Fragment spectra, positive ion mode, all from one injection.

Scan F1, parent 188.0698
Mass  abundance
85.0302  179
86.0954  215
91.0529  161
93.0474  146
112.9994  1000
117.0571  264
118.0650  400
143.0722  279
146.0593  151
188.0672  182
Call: Ion formula probably C11H10NO2+. Some main peaks are unassigned, so the spectrum may be mixed. Elutes at 0.9 min.

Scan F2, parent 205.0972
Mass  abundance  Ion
85.0291  597  C4H5O2+ (C7H8N2 lost)
109.0327  168
115.0576  166
118.0654  1000  C8H8N+ (C3H5NO2 lost)
132.0798  231  C9H10N+ (C2H3NO2 lost)
143.0724  335  C10H9N+•
144.0806  242  C10H10N+ (CH3NO2 lost)
146.0598  537  C9H8NO+ (C2H5NO lost)
170.0615  144
188.0723  446
Call: C11H13N2O2+; most likely C11H12N2O2 as [M+H]+. No structure assigned. Class: Indoles and derivatives. Elutes at 1.0 min.
Structure candidates for C11H12N2O2 [M+H]+, most likely first: Tryptophan, NC(Cc1c[nH]c2ccccc12)C(=O)O 36%; none of these 64%

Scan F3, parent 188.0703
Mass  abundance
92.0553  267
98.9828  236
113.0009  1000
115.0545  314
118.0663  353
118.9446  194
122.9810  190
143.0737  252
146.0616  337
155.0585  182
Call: Ion formula probably C11H10NO2+. Some main peaks are unassigned, so the spectrum may be mixed. Elutes at 1.0 min.

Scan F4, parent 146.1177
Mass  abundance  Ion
78.0508  97
83.0835  100
84.0463  452
86.0605  113  C4H8NO+ (C3H8O lost)
100.1127  1000  C6H14N+ (CH2O2 lost)
115.0530  68
124.9686  106
130.0531  161
143.1721  48
Call: Composition C7H16NO2+; not identified further. A better scan would help confirm this. Elutes at 1.0 min.

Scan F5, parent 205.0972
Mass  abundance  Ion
83.0499  245  C5H7O+ (C6H6N2O lost)
85.0274  347  C4H5O2+ (C7H8N2 lost)
118.0645  1000  C8H8N+ (C3H5NO2 lost)
130.0644  303  C9H8N+ (C2H5NO2 lost)
132.0806  248  C9H10N+ (C2H3NO2 lost)
142.0665  295
143.0703  253
144.0796  308  C10H10N+ (CH3NO2 lost)
146.0610  533
170.0615  271
Call: C11H13N2O2+; most likely C11H12N2O2 as [M+H]+. No structure assigned. Elutes at 1.0 min.
Structure candidates for C11H12N2O2 [M+H]+, most likely first: Tryptophan, NC(Cc1c[nH]c2ccccc12)C(=O)O 36%; none of these 64%

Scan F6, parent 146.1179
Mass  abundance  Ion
83.0847  105  C6H11+ (CH5NO2 lost)
84.0444  93  C4H6NO+ (C3H10O lost)
85.0459  90
89.0066  54
90.9505  105
91.0552  234
100.1121  1000  C6H14N+ (CH2O2 lost)
104.0724  45
117.0571  66
130.0511  162
Call: Composition C7H16NO2+; not identified further. A better scan would help confirm this. Elutes at 1.0 min.
Structure candidates for C7H15NO2 [M+H]+, most likely first: 2-Aminoheptanoic acid, CCCCCC(N)C(=O)O 20%; CC(C)CC(C)(N)C(=O)O 7%; N-Methyl-leucine, CNC(CC(C)C)C(=O)O 3%; none of these 70%

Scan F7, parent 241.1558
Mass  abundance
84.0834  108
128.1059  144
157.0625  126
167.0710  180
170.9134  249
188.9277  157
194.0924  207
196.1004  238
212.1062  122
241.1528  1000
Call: Ion formula probably C12H21N2O3+. A better scan would help confirm this. Elutes at 1.0 min.

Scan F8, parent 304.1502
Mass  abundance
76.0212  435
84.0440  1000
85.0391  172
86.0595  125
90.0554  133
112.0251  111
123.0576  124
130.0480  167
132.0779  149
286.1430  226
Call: Fragments with one fitting formula: 90.0554 C3H8NO2+, 86.0595 C4H8NO+, 85.0391 C3H5N2O+, 84.0440 C4H6NO+. No formula scored well. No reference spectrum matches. Elutes at 1.0 min.

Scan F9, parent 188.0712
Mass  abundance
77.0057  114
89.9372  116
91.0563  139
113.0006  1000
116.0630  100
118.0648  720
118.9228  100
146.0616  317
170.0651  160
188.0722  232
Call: Ion formula probably C11H10NO2+. Some main peaks are unassigned, so the spectrum may be mixed. Elutes at 1.0 min.

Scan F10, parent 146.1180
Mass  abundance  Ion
83.0876  175
84.0445  211  C4H6NO+ (C3H10O lost)
84.0795  53
91.0551  122
100.1117  1000  C6H14N+ (CH2O2 lost)
102.9704  52
118.0656  153
119.0715  85
129.0492  69
130.0538  56
Call: Composition C7H16NO2+; not identified further. A better scan would help confirm this. Elutes at 1.0 min.
Structure candidates for C7H15NO2 [M+H]+, most likely first: 2-Aminoheptanoic acid, CCCCCC(N)C(=O)O 23%; CC(C)CC(C)(N)C(=O)O 8%; N-Methyl-leucine, CNC(CC(C)C)C(=O)O 3%; none of these 66%

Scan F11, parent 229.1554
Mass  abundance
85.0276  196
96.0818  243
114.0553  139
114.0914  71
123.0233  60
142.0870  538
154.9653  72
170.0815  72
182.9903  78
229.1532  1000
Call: Composition C11H21N2O3+; not identified further. A better scan would help confirm this. Elutes at 1.0 min.

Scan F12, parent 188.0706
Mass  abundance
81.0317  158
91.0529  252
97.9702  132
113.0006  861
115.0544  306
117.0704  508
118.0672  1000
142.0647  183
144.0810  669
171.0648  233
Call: Composition C11H10NO2+; not identified further. Some main peaks are unassigned, so the spectrum may be mixed. Elutes at 1.0 min.

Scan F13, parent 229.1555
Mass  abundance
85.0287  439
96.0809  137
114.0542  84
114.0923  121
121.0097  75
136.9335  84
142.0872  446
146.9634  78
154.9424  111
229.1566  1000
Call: Fragments with one fitting formula: 114.0542 C5H8NO2+, 96.0809 C6H10N+, 85.0287 C4H5O2+. No formula scored well. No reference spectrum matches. Elutes at 1.1 min.

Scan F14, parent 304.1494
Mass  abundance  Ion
76.0213  382
76.0389  169  C2H6NO2+
84.0443  1000  C4H6NO+
85.0435  145
96.0427  142
130.0523  150  C8H6N2+•
132.0760  267  C4H10N3O2+ (C8H12O4 lost)
177.0340  200
185.0362  186
231.0428  151
Call: Ion formula probably C12H22N3O6+. Class: Carboxylic acids and derivatives. Elutes at 1.1 min.

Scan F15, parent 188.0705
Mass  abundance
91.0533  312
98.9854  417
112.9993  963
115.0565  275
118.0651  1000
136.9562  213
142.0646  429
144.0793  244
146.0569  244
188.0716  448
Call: Composition C11H10NO2+; not identified further. Some main peaks are unassigned, so the spectrum may be mixed. Elutes at 1.1 min.

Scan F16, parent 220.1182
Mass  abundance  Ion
81.0576  252
90.0550  393  C3H8NO2+ (C6H10O3 lost)
95.0483  780  C6H7O+ (C3H11NO4 lost)
96.0797  393  C6H10N+ (C3H8O5 lost)
98.0246  347
99.0253  212
124.0772  440
130.0669  340
137.0451  615  C4H9O5+ (C5H9N lost)
220.1187  1000  precursor
Call: [M+H]+ of C9H17NO5; best candidate, uncertain: pantothenic acid, CC(C)(CO)C(O)C(=O)NCCC(=O)O. Elutes at 1.1 min.
Structure candidates for C9H17NO5 [M+H]+, most likely first: pantothenic acid, CC(C)(CO)C(O)C(=O)NCCC(=O)O 56%; none of these 44%

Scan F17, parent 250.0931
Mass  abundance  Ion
95.0507  23
105.0186  21
119.0345  79  C5H3N4+ (C5H9NO3 lost)
135.0547  27
136.0618  1000  C5H6N5+ (C5H6O3 lost)
137.0467  105  C7H7NO2+•
137.0650  111
180.8911  23
200.9812  23
250.0953  85  precursor
Call: C10H12N5O3+; most likely C10H11N5O3 as [M+H]+. No structure assigned. Elutes at 1.1 min.
Structure candidates for C10H11N5O3 [M+H]+, most likely first: Nc1ncnc2c1ncn2C1OC(CO)C=C1O 10%; Nc1ncnc2c1ncn2C1C=C(O)C(CO)O1 (in silico) 6%; Nc1ncnc2c1ncn2C1OC(CO)C2OC21 3%; none of these 81%

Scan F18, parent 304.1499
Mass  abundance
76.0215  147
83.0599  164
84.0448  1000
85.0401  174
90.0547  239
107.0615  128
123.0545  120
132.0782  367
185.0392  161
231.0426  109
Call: Fragments with one fitting formula: 90.0547 C3H8NO2+, 85.0401 C3H5N2O+, 84.0448 C4H6NO+, 83.0599 C4H7N2+. Formula candidates: C12H22N3O6+ (score 0.11, explains 53%). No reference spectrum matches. Elutes at 1.1 min.

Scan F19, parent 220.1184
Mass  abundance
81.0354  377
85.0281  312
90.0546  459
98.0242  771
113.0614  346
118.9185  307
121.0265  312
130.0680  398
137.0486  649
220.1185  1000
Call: [M+H]+ of C9H17NO5; best candidate, uncertain: pantothenic acid, CC(C)(CO)C(O)C(=O)NCCC(=O)O. Elutes at 1.1 min.

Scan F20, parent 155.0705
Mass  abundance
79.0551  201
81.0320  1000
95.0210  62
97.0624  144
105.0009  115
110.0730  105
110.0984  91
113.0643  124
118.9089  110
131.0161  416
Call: Composition C8H11O3+; not identified further. A better scan would help confirm this. Elutes at 1.1 min.

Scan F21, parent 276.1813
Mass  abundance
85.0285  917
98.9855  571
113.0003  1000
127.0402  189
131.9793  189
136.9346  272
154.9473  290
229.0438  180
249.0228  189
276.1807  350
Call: Ion formula probably C13H26NO5+. A better scan would help confirm this. Some main peaks are unassigned, so the spectrum may be mixed. Elutes at 1.1 min.

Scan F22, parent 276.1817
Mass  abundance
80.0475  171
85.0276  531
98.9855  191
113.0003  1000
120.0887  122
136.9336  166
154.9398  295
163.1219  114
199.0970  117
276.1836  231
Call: Ion formula probably C13H26NO5+. A better scan would help confirm this. Some main peaks are unassigned, so the spectrum may be mixed. Elutes at 1.1 min.

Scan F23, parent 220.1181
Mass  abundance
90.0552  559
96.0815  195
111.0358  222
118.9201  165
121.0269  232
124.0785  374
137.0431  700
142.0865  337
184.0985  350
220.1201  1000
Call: Fragments with one fitting formula: 142.0865 C7H12NO2+, 90.0552 C3H8NO2+. No formula scored well. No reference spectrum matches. Elutes at 1.2 min.

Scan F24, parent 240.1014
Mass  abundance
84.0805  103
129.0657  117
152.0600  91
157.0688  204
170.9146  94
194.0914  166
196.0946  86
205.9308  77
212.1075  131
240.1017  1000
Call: Ion formula probably C15H14NO2+. A better scan would help confirm this. Elutes at 1.2 min.

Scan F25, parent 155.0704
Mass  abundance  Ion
81.0329  1000  C5H5O+ (C3H6O2 lost)
81.0707  93
82.0359  88
95.9859  128
112.0483  104
112.0843  77
120.0550  114
124.0467  109
130.0662  130
155.0704  98  precursor
Call: C8H11O3+; most likely C8H10O3 as [M+H]+. No structure assigned. Elutes at 1.2 min.
Structure candidates for C8H10O3 [M+H]+, most likely first: Furfuryl propionate, CCC(=O)OCc1ccco1 32%; methyl 3-(furan-3-yl)propanoate, COC(=O)CCc1ccoc1 6%; (4-oxocyclopent-2-en-1-yl) propanoate, CCC(=O)OC1C=CC(=O)C1 3%; none of these 59%

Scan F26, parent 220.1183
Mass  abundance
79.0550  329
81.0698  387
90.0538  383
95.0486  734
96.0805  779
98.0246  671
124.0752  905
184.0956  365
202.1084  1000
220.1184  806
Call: Ion formula probably C9H18NO5+. Elutes at 1.2 min.

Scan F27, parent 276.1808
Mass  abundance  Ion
85.0288  1000  C4H5O2+ (C9H21NO3 lost)
98.0642  72
98.9818  81
113.0014  244
113.9641  71
118.9277  126
136.9346  128
145.0461  74
154.9414  91
276.1781  104  precursor
Call: Ion formula probably C13H26NO5+. Elutes at 1.2 min.

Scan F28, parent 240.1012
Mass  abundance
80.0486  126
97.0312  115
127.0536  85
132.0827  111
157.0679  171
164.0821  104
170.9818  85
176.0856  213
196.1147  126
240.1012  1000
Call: Ion formula probably C15H14NO2+. A better scan would help confirm this. Elutes at 1.2 min.

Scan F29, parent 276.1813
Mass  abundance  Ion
84.0808  114  C5H10N+ (C8H16O5 lost)
85.0288  1000  C4H5O2+ (C9H21NO3 lost)
91.0563  97
100.1129  148
105.9539  97
113.0021  280
117.9763  105
145.0543  120
146.1185  120
276.1816  181  precursor
Call: Ion formula probably C13H26NO5+. A better scan would help confirm this. Elutes at 1.3 min.

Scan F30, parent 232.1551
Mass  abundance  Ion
79.0542  139  C6H7+ (C5H15NO4 lost)
80.0535  114
81.0357  132
85.0287  1000  C4H5O2+ (C7H17NO2 lost)
86.0312  179
91.0531  221  C7H7+ (C4H15NO4 lost)
115.9573  114
136.9541  170
173.0856  157
232.1535  239  precursor
Call: Composition C11H22NO4+; not identified further. A better scan would help confirm this. Elutes at 1.3 min.

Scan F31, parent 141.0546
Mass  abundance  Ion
75.0104  111
81.0333  1000  C5H5O+ (C2H4O2 lost)
98.9841  186
106.9428  105
Call: C7H9O3+; most likely C7H8O3 as [M+H]+. No structure assigned. Elutes at 1.3 min.
Structure candidates for C7H8O3 [M+H]+, most likely first: Furfuryl acetate, CC(=O)OCc1ccco1 41%; (5-methylidene-2H-furan-2-yl) acetate, C=C1C=CC(OC(C)=O)O1 6%; (2-oxocyclopent-3-en-1-yl) acetate, CC(=O)OC1CC=CC1=O 5%; none of these 48%

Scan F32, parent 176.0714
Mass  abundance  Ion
88.0047  115
91.0548  91  C7H7+ (C3H3NO2 lost)
103.0519  94
107.9487  97
111.0221  94
119.0471  121
130.0646  1000  C9H8N+ (CH2O2 lost)
136.9319  109
144.0931  130
158.0594  297  C10H8NO+ (H2O lost)
Call: C10H10NO2+; most likely C10H9NO2 as [M+H]+. No structure assigned. A better scan would help confirm this. Elutes at 1.4 min.

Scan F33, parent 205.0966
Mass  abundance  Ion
115.0554  294
117.0584  392
118.0642  1000  C8H8N+ (C3H5NO2 lost)
132.0804  274  C9H10N+ (C2H3NO2 lost)
142.0654  490  C10H8N+ (CH5NO2 lost)
143.0716  432
144.0797  512  C10H10N+ (CH3NO2 lost)
146.0601  822  C9H8NO+ (C2H5NO lost)
159.0920  335  C10H11N2+ (CH2O2 lost)
188.0716  571
Call: [M+H]+ of C11H12N2O2; best candidate, uncertain: Tryptophan, NC(Cc1c[nH]c2ccccc12)C(=O)O. Elutes at 1.5 min.
Structure candidates for C11H12N2O2 [M+H]+, most likely first: Tryptophan, NC(Cc1c[nH]c2ccccc12)C(=O)O 69%; none of these 31%

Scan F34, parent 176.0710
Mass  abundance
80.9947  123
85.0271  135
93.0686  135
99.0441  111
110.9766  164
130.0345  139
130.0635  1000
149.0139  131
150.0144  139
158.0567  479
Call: Ion formula probably C10H10NO2+. Elutes at 1.5 min.

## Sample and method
Species: Mus musculus
Acquired on: maXis
Health: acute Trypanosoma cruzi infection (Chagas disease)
Material: heart tissue
Project: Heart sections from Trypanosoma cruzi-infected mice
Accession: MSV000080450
